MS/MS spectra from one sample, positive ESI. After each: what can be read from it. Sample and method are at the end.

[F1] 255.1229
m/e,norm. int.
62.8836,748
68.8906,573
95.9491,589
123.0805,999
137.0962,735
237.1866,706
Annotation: Ion formula probably C13H19O5+. This scan alone may not settle the call. Much of the strong signal is not assigned to this ion. The spectrum may be mixed. Observed at 28.8 min. Collision energy 30.

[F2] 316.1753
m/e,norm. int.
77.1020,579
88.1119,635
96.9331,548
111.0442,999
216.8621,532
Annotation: Ion formula C15H26NO6+; adduct and structure open. This scan alone may not settle the call. Much of the strong signal is not assigned to this ion. The spectrum may be mixed. Observed at 28.8 min. Collision energy 30.

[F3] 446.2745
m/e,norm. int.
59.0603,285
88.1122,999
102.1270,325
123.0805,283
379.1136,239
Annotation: Ion formula probably C22H40NO8+. This scan alone may not settle the call. The spectrum may be mixed. Observed at 28.8 min. Collision energy 30.
Peaks:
123.0805 = C8H11O+
102.1270 = C6H16N+
88.1122 = C5H14N+

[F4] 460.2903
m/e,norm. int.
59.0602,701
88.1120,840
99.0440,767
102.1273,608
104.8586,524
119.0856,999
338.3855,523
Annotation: Ion formula probably C23H42NO8+. This scan alone may not settle the call. The spectrum may be mixed. Observed at 28.8 min. Collision energy 30.
Peaks:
119.0856 = C9H11+
102.1273 = C6H16N+
99.0440 = C5H7O2+
88.1120 = C5H14N+

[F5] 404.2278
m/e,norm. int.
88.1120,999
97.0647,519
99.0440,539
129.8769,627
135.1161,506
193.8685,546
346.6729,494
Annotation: Ion formula probably C19H34NO8+. This scan alone may not settle the call. The spectrum may be mixed. Observed at 28.8 min. Collision energy 30.
Peaks:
135.1161 = C10H15+
99.0440 = C5H7O2+
97.0647 = C6H9O+
88.1120 = C5H14N+

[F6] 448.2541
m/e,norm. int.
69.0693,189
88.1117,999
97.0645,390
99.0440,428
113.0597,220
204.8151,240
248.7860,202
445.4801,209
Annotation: Ion formula probably C21H38NO9+. The spectrum may be mixed. Observed at 28.8 min. Collision energy 30.
Peaks:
113.0597 = C6H9O2+
99.0440 = C5H7O2+
97.0645 = C6H9O+
88.1117 = C5H14N+
69.0693 = C5H9+

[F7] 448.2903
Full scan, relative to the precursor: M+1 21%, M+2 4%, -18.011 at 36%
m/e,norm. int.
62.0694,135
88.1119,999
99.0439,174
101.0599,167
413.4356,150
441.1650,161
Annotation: Ranked ion formulas (unconfirmed): C22H42NO8+ (61% of fragment height). If C22H42NO8+: fragment formulas: 101.0599 C5H9O2+, 99.0439 C5H7O2+. Observed at 28.8 min. Collision energy 30.

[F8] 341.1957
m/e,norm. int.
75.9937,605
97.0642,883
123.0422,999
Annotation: Ion formula probably C18H29O6+. This scan alone may not settle the call. The spectrum may be mixed. Observed at 28.8 min. Collision energy 30.
Peaks:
97.0642 = C6H9O+

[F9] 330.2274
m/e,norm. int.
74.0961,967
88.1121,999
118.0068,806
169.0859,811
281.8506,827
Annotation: Ion formula probably C17H32NO5+. The spectrum may be mixed. Observed at 28.8 min. Collision energy 30.
Peaks:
169.0859 = C9H13O3+
88.1121 = C5H14N+
74.0961 = C4H12N+

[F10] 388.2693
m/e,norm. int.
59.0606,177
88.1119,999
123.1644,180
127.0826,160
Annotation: Ion formula probably C20H38NO6+. This scan alone may not settle the call. The spectrum may be mixed. Observed at 28.8 min. Collision energy 30.
Peaks:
88.1119 = C5H14N+

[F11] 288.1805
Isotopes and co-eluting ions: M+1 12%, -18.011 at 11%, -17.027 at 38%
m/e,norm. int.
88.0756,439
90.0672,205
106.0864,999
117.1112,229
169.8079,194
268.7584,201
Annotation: Ion formula probably C14H26NO5+. Observed at 28.8 min. Collision energy 30.
Peaks:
106.0864 = C4H12NO2+
88.0756 = C4H10NO+

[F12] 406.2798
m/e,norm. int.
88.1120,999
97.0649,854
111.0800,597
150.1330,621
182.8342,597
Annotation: Ion formula probably C20H40NO7+. This scan alone may not settle the call. The spectrum may be mixed. Observed at 28.8 min. Collision energy 30.
Peaks:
111.0800 = C7H11O+
97.0649 = C6H9O+
88.1120 = C5H14N+

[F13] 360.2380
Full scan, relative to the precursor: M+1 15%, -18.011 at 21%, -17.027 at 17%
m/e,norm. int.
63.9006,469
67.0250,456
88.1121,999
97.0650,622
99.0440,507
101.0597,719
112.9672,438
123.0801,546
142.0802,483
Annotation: Ion formula probably C18H34NO6+. Observed at 28.8 min. Collision energy 30.
Peaks:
123.0801 = C8H11O+
101.0597 = C5H9O2+
99.0440 = C5H7O2+
97.0650 = C6H9O+
88.1121 = C5H14N+

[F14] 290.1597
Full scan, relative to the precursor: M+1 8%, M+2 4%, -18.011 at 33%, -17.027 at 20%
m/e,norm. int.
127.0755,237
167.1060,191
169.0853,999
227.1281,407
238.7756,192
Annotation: Ion formula probably C13H24NO6+. Observed at 28.8 min. Collision energy 30.
Candidates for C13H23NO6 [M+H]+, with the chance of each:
diethyl 2-[(2S)-4-methyl-1-nitropentan-2-yl]propanedioate, CCOC(=O)C(C(=O)OCC)C(CC(C)C)C[N+](=O)[O-], p=0.18
other, p=0.82
Peaks:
227.1281 = C12H19O4+ loss of CH5NO2
169.0853 = C9H13O3+
167.1060 = C10H15O2+
127.0755 = C7H11O2+

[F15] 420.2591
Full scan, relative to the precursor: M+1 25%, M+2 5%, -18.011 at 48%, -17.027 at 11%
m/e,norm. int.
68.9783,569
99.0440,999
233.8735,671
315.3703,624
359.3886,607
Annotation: Ion formula C20H38NO8+; adduct and structure open. This scan alone may not settle the call. Much of the strong signal is not assigned to this ion. Observed at 28.8 min. Collision energy 30.

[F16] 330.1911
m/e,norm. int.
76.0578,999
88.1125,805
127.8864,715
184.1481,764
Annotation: Ion formula probably C16H28NO6+. This scan alone may not settle the call. Much of the strong signal is not assigned to this ion. The spectrum may be mixed. Observed at 28.8 min. Collision energy 30.

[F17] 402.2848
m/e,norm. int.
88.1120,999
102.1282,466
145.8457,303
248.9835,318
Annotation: Ion formula probably C21H40NO6+. The spectrum may be mixed. Observed at 28.8 min. Collision energy 30.
Peaks:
102.1282 = C6H16N+
88.1120 = C5H14N+

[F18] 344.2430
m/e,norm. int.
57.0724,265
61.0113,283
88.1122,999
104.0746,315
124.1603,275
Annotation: Ion formula probably C18H34NO5+. Much of the strong signal is not assigned to this ion. The spectrum may be mixed. Observed at 28.8 min. Collision energy 30.

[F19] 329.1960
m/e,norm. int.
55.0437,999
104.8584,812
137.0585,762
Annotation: Ion formula probably C17H29O6+. This ion alone may not settle the call. Much of the strong signal is not assigned to this ion. The spectrum may be mixed. Observed at 28.8 min. Collision energy 30.

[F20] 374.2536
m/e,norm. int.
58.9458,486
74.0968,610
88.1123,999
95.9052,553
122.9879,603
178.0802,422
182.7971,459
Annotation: Ion formula probably C19H36NO6+. This scan alone may not settle the call. Much of the strong signal is not assigned to this ion. The spectrum may be mixed. Observed at 28.9 min. Collision energy 30.

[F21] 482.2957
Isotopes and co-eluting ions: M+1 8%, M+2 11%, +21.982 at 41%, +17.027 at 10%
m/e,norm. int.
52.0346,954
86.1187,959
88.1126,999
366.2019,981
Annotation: Ion formula probably C22H44NO10+. This ion alone may not settle the call. Observed at 28.8 min. Collision energy 30.
Peaks:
366.2019 = C20H30O6+•
88.1126 = C5H14N+

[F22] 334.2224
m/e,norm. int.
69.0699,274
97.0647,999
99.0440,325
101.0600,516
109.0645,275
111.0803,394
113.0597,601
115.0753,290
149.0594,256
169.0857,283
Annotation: Likely formula C16H28O6 ([M+NH4]+, ion C16H32NO6+). The spectrum may be mixed. Observed at 28.8 min. Collision energy 30.
Peaks:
169.0857 = C9H13O3+
149.0594 = C9H9O2+
115.0753 = C6H11O2+
113.0597 = C6H9O2+
111.0803 = C7H11O+
109.0645 = C7H9O+
101.0600 = C5H9O2+
99.0440 = C5H7O2+
97.0647 = C6H9O+
69.0699 = C5H9+

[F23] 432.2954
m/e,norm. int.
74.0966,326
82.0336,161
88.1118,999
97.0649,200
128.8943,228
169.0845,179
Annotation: Ion formula probably C22H42NO7+. This scan alone may not settle the call. The spectrum may be mixed. Observed at 28.8 min. Collision energy 30.
Peaks:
97.0649 = C6H9O+
88.1118 = C5H14N+
74.0966 = C4H12N+

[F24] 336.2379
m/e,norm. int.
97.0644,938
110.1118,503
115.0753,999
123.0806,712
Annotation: Ion formula probably C16H34NO6+. The spectrum may be mixed. Observed at 28.8 min. Collision energy 30.
Peaks:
123.0806 = C8H11O+
115.0753 = C6H11O2+
97.0644 = C6H9O+

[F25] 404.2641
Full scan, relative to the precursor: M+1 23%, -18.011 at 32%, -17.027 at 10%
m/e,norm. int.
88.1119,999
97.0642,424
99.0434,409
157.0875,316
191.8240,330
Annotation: Ion formula probably C20H38NO7+. Observed at 28.8 min. Collision energy 30.
Peaks:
157.0875 = C11H11N+•
99.0434 = C5H7O2+
97.0642 = C6H9O+
88.1119 = C5H14N+

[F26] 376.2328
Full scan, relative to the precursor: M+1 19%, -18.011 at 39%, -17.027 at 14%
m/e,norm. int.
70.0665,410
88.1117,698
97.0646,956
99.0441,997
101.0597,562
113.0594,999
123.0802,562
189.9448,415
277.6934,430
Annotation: Ion formula probably C18H34NO7+. Observed at 28.8 min. Collision energy 30.
Peaks:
123.0802 = C8H11O+
113.0594 = C6H9O2+
101.0597 = C5H9O2+
99.0441 = C5H7O2+
97.0646 = C6H9O+
88.1117 = C5H14N+

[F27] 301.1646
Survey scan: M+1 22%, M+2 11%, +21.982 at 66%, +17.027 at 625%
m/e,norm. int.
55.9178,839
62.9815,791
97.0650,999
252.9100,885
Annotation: Ion formula probably C15H25O6+. This ion alone may not settle the call. Much of the strong signal is not assigned to this ion. Observed at 28.8 min. Collision energy 30.

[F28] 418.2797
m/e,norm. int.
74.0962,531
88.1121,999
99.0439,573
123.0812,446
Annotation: Ion formula probably C21H40NO7+. This scan alone may not settle the call. The spectrum may be mixed. Observed at 28.8 min. Collision energy 30.
Peaks:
99.0439 = C5H7O2+
88.1121 = C5H14N+
74.0962 = C4H12N+

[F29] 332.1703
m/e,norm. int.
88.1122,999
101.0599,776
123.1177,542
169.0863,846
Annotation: Ion formula probably C15H26NO7+. The spectrum may be mixed. Observed at 28.8 min. Collision energy 30.
Peaks:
169.0863 = C9H13O3+
101.0599 = C5H9O2+
88.1122 = C5H14N+

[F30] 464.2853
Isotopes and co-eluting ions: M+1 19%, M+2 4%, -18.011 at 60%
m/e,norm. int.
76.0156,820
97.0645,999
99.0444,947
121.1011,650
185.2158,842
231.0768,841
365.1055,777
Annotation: Likely formula C22H38O9 ([M+NH4]+, ion C22H42NO9+). This scan alone may not settle the call. Observed at 28.8 min. Collision energy 30.
Peaks:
121.1011 = C9H13+
99.0444 = C5H7O2+
97.0645 = C6H9O+

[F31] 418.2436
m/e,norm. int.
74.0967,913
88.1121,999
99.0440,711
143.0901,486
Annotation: Ion formula probably C20H36NO8+. This scan alone may not settle the call. The spectrum may be mixed. Observed at 28.8 min. Collision energy 30.
Peaks:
99.0440 = C5H7O2+
88.1121 = C5H14N+
74.0967 = C4H12N+

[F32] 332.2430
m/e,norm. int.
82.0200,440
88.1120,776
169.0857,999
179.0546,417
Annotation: Ion formula probably C17H34NO5+. The spectrum may be mixed. Observed at 28.8 min. Collision energy 30.
Peaks:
169.0857 = C9H13O3+
88.1120 = C5H14N+

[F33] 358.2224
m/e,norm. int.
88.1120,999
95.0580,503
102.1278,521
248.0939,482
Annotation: Ion formula probably C18H32NO6+. This scan alone may not settle the call. The spectrum may be mixed. Observed at 28.8 min. Collision energy 30.
Peaks:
102.1278 = C6H16N+
88.1120 = C5H14N+

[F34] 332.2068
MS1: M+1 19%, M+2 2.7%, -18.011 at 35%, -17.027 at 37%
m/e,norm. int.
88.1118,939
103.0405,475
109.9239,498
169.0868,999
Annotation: Ion formula probably C16H30NO6+. This scan alone may not settle the call. Observed at 28.8 min. Collision energy 30.

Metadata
MS platform: Thermo Orbitrap ID-X Tribrid
Run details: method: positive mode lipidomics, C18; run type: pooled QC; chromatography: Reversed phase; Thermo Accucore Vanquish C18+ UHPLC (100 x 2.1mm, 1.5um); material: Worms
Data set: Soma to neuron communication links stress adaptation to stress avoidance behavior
